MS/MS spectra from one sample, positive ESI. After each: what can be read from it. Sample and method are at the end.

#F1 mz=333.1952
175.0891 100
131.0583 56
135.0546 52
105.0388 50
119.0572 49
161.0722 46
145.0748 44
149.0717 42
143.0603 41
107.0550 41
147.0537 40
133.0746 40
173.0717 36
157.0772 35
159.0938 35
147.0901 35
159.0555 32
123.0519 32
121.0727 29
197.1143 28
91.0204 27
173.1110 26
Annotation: Small ions: 143.0603 C9H7N2+. Formula: undetermined. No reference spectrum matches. Retention time: 1.7 min.

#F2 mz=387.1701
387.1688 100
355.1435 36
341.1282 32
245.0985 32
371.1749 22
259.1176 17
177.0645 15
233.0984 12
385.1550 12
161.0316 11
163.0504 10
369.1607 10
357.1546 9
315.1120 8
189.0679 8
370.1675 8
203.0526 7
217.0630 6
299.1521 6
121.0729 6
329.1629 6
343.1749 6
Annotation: Precursor loses CH4O to 355.1435, C2H6O to 341.1282. Formula: undetermined. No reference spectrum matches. Retention time: 1.9 min.

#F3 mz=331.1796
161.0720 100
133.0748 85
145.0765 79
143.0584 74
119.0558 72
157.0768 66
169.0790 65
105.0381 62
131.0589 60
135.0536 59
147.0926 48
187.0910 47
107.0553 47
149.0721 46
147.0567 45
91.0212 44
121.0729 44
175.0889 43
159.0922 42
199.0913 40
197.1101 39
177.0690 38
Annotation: Small ions: 145.0765 C9H9N2+. Formula: undetermined. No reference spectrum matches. Retention time: 1.9 min.

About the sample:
Species: Sarcophyton glaucum
Instrument: maXis
Preparation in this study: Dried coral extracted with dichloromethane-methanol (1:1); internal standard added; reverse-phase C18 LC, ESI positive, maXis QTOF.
Sample: material: soft coral tissue, dried; genotype: clade D; method: C18 reverse phase, ESI positive, maXis; latitude and longitude as deposited: 7.54 N, 134.47 E; extract: dichloromethane-methanol (1:1)
Project: Sarcophyton coral samples from Palau
